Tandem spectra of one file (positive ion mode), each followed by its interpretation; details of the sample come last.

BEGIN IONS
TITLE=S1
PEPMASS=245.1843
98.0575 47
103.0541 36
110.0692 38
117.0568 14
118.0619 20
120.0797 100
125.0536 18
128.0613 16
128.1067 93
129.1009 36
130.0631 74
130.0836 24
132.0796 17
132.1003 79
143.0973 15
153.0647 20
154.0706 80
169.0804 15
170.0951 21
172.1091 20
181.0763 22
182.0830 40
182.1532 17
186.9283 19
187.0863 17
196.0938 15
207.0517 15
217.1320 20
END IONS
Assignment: Ion C12H25N2O3+, likely [M+H]+ of C12H24N2O3; structure open. This scan alone may not settle the call. Estimated probability 0.92. Retention 226 s.
Peak assignments: 98.0575 C5H8NO+; 103.0541 C8H7+; 120.0797 C8H10N+; 128.1067 C7H14NO+; 129.1009 C6H13N2O+; 130.0631 C9H8N+; 130.0836 C6H12NO2+; 132.0796 C9H10N+; 132.1003 C6H14NO2+; 182.1532 C11H20NO+ (loss of CH5NO2)

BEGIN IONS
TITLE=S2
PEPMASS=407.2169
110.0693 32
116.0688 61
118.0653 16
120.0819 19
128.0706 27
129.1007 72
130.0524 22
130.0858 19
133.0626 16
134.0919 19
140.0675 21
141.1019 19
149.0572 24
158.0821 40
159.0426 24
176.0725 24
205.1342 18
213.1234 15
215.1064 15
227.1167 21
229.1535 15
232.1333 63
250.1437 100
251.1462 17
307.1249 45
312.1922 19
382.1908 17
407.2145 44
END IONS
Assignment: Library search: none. No confident formula. By mass alone: 116.0688 C5H10NO2+. Retention 363 s.

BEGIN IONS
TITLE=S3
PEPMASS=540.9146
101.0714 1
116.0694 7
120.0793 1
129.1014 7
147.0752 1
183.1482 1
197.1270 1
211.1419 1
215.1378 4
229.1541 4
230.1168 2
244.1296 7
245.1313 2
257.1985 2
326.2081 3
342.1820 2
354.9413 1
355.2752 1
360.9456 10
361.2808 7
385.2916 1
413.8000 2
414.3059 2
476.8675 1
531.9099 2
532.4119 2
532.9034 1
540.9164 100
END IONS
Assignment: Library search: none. No confident formula. By mass alone: 116.0694 C5H10NO2+, 101.0714 C4H9N2O+. Retention 370 s.

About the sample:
Sample origin: Xenorhabdus
Acquired on: impact
Study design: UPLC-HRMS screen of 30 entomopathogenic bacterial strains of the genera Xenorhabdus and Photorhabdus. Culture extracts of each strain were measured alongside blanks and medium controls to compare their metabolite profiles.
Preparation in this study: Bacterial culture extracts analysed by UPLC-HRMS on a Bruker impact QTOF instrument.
Dataset: Xenorhabdus Photorhabdus GoetheUni
